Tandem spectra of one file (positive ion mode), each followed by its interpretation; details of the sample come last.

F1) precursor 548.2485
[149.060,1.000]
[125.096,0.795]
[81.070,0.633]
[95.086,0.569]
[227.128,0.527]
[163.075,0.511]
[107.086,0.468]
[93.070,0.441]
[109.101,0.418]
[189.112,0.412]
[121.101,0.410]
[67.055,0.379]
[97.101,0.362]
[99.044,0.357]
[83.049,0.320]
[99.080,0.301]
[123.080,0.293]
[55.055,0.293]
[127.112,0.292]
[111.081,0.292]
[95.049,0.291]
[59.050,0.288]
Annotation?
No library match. Formula candidates: C28H38NO10+ (100% of fragment height). Low-mass fragments fit 121.101 C9H13+, 109.101 C8H13+, 107.086 C8H11+, 97.101 C7H13+, 95.086 C7H11+, 93.070 C7H9+, 81.070 C6H9+, 67.055 C5H7+, 59.050 C3H7O+, 55.055 C4H7+. Observed at 232 s.

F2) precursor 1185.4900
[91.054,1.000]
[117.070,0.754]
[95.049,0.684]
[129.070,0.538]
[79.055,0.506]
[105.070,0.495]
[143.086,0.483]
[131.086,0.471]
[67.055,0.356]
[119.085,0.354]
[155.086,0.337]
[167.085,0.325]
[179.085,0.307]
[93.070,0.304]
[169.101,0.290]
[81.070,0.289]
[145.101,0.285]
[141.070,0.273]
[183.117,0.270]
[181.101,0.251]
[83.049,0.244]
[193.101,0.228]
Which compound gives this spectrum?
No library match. No confident formula. Low-mass fragments fit 169.101 C13H13+, 155.086 C12H11+, 145.101 C11H13+, 143.086 C11H11+, 141.070 C11H9+, 131.086 C10H11+, 129.070 C10H9+, 119.085 C9H11+, 117.070 C9H9+, 105.070 C8H9+, 93.070 C7H9+, 91.054 C7H7+, 81.070 C6H9+, 79.055 C6H7+, 67.055 C5H7+. Commonly read as 91.054 (benzyl or tropylium), though other structures fit. Observed at 232 s.

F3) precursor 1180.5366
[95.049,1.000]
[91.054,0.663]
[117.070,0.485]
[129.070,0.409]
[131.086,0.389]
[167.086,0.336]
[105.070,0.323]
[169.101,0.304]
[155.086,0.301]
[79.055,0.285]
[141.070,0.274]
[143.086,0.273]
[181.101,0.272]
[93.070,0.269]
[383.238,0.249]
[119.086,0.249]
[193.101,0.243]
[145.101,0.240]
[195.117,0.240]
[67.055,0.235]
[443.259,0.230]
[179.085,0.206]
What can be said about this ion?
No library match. No confident formula. Low-mass fragments fit 169.101 C13H13+, 155.086 C12H11+, 145.101 C11H13+, 143.086 C11H11+, 141.070 C11H9+, 131.086 C10H11+, 129.070 C10H9+, 119.086 C9H11+, 117.070 C9H9+, 105.070 C8H9+, 93.070 C7H9+, 91.054 C7H7+, 79.055 C6H7+, 67.055 C5H7+. Commonly read as 91.054 (benzyl or tropylium), though other structures fit. Observed at 231 s.

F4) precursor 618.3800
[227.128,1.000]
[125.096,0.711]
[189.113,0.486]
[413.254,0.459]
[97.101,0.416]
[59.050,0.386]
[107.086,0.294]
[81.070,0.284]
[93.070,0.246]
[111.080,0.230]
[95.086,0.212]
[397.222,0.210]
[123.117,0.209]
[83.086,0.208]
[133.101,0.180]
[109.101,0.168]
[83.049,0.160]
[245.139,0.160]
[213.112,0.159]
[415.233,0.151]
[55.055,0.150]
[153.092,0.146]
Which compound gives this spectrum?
Best ion formula, uncertain: C31H56NO11+. Observed at 233 s.
Annotated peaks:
  m/z 55.055 C4H7+
  m/z 59.050 C3H7O+
  m/z 81.070 C6H9+
  m/z 83.049 C5H7O+
  m/z 83.086 C6H11+
  m/z 93.070 C7H9+
  m/z 95.086 C7H11+
  m/z 97.101 C7H13+
  m/z 107.086 C8H11+
  m/z 109.101 C8H13+
  m/z 111.080 C7H11O+
  m/z 123.117 C9H15+
  m/z 125.096 C8H13O+
  m/z 133.101 C10H13+
  m/z 153.092 C9H13O2+
  m/z 189.113 C9H17O4+
  m/z 213.112 C11H17O4+
  m/z 227.128 C12H19O4+
  m/z 245.139 C12H21O5+
  m/z 397.222 C21H33O7+
  m/z 413.254 C22H37O7+
  m/z 415.233 C21H35O8+

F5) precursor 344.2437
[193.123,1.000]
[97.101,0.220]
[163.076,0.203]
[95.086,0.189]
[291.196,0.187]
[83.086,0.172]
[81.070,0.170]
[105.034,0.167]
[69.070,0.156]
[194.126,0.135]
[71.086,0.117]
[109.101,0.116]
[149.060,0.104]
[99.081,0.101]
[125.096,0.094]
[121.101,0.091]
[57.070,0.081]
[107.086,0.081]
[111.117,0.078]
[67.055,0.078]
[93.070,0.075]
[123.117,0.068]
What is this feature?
Best ion formula, uncertain: C18H34NO5+. Observed at 232 s.
Annotated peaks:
  m/z 57.070 C4H9+
  m/z 67.055 C5H7+
  m/z 69.070 C5H9+
  m/z 71.086 C5H11+
  m/z 81.070 C6H9+
  m/z 83.086 C6H11+
  m/z 93.070 C7H9+
  m/z 95.086 C7H11+
  m/z 97.101 C7H13+
  m/z 99.081 C6H11O+
  m/z 105.034 C7H5O+
  m/z 107.086 C8H11+
  m/z 109.101 C8H13+
  m/z 111.117 C8H15+
  m/z 121.101 C9H13+
  m/z 123.117 C9H15+
  m/z 125.096 C8H13O+
  m/z 149.060 C9H9O2+
  m/z 163.076 C10H11O2+
  m/z 291.196 C18H27O3+ (2 H2O + NH3 lost)

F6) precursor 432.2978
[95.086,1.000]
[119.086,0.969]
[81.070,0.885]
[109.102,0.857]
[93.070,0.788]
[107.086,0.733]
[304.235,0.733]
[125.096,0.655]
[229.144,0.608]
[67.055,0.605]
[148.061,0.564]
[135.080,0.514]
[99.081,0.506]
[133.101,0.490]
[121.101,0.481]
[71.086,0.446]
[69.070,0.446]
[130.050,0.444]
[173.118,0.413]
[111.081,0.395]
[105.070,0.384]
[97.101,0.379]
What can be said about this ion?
Best ion formula, uncertain: C22H42NO7+. This scan alone may not settle the call. Observed at 233 s.
Annotated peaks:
  m/z 67.055 C5H7+
  m/z 69.070 C5H9+
  m/z 71.086 C5H11+
  m/z 81.070 C6H9+
  m/z 93.070 C7H9+
  m/z 95.086 C7H11+
  m/z 97.101 C7H13+
  m/z 99.081 C6H11O+
  m/z 105.070 C8H9+
  m/z 107.086 C8H11+
  m/z 109.102 C8H13+
  m/z 111.081 C7H11O+
  m/z 119.086 C9H11+
  m/z 121.101 C9H13+
  m/z 125.096 C8H13O+
  m/z 130.050 C5H8NO3+
  m/z 133.101 C10H13+
  m/z 135.080 C9H11O+
  m/z 148.061 C5H10NO4+
  m/z 173.118 C9H17O3+
  m/z 229.144 C12H21O4+

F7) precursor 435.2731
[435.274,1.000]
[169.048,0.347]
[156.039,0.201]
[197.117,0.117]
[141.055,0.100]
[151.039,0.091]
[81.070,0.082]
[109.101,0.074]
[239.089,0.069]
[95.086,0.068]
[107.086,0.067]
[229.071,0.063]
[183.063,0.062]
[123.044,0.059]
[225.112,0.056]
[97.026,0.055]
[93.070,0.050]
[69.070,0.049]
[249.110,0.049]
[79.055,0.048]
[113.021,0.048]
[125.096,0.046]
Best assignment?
Best ion formula, uncertain: C23H40NaO6+. This ion alone may not settle the call. Observed at 234 s.
Annotated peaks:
  m/z 69.070 C5H9+
  m/z 79.055 C6H7+
  m/z 81.070 C6H9+
  m/z 93.070 C7H9+
  m/z 95.086 C7H11+
  m/z 97.026 C3H6NaO2+
  m/z 107.086 C8H11+
  m/z 109.101 C8H13+
  m/z 113.021 C3H6NaO3+
  m/z 123.044 C7H7O2+
  m/z 125.096 C8H13O+
  m/z 141.055 C7H9O3+
  m/z 151.039 C8H7O3+
  m/z 169.048 C6H10NaO4+
  m/z 183.063 C7H12NaO4+
  m/z 197.117 C11H17O3+
  m/z 229.071 C10H13O6+
  m/z 239.089 C10H16NaO5+
  m/z 249.110 C12H18NaO4+
  m/z 435.274 C23H40NaO6+ (precursor)

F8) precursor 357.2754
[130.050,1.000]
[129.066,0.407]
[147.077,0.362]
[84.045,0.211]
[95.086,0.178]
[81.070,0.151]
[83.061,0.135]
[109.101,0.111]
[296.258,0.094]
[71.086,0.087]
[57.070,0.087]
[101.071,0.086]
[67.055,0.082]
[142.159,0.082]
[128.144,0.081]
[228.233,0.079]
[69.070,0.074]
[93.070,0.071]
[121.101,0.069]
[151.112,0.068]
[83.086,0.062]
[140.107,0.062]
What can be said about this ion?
[M+H]+ of C19H36N2O4; a weak lead is Gln-C14:0, CCCCCCCCCCCCCC(=O)NC(CCC(N)=O)C(=O)O or something close to it. Observed at 233 s.
Annotated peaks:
  m/z 57.070 C4H9+
  m/z 67.055 C5H7+
  m/z 69.070 C5H9+
  m/z 71.086 C5H11+
  m/z 81.070 C6H9+
  m/z 83.061 C4H7N2+
  m/z 83.086 C6H11+
  m/z 84.045 C4H6NO+
  m/z 93.070 C7H9+
  m/z 95.086 C7H11+
  m/z 101.071 C4H9N2O+
  m/z 109.101 C8H13+
  m/z 121.101 C9H13+
  m/z 128.144 C8H18N+
  m/z 129.066 C5H9N2O2+
  m/z 130.050 C5H8NO3+
  m/z 140.107 C8H14NO+
  m/z 142.159 C9H20N+
  m/z 147.077 C5H11N2O3+
  m/z 151.112 C10H15O+
  m/z 228.233 C14H30NO+
  m/z 296.258 C18H34NO2+ (CH3NO2 lost)
Possible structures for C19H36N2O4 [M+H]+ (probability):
  Gln-C14:0, CCCCCCCCCCCCCC(=O)NC(CCC(N)=O)C(=O)O, p=64%
  5-amino-5-oxo-4-(tetradecanoylamino)pentanoic acid, CCCCCCCCCCCCCC(=O)NC(CCC(=O)O)C(N)=O, p=3%
  something else, p=33%

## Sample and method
Species: Homo sapiens
Mass spectrometer: Q Exactive
Sample metadata: time: day 7; material: arm skin swab; method: C18 reverse phase, positive ESI, Q Exactive; extract: ethanol-water (9:1)
Accession: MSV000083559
